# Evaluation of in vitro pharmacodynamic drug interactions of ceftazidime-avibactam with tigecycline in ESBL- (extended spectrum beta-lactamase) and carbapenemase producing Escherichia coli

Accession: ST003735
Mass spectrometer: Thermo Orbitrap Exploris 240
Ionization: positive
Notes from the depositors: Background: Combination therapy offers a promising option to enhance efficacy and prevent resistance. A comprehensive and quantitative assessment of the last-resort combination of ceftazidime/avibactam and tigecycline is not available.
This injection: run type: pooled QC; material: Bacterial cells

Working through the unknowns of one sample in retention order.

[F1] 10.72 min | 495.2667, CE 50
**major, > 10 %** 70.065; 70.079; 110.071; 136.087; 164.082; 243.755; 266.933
By mass alone: 136.087 C7H10N3+, 110.071 C5H8N3+, 70.065 C4H8N+. Possible markers: 110.071 (histidine immonium), 70.065 (proline immonium).

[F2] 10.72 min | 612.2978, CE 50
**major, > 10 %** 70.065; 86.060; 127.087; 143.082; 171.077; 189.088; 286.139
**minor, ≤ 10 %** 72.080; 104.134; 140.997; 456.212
Tentative composition C26H42N7O10+.

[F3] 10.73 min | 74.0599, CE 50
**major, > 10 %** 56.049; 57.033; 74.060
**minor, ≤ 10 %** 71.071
Mass differences fit NH3 to 57.033, H2O to 56.049. Likely formula C3H7NO ([M+H]+, ion C3H8NO+).
Chance of each structure for C3H7NO [M+H]+: 2-aminoprop-2-en-1-ol, C=C(N)CO, p=0.28 | Propanamide, CCC(N)=O, p=0.15 | Aminoacetone, CC(=O)CN, p=0.11 | N-Methylacetamide, CNC(C)=O, p=0.10 | none of these, p=0.36
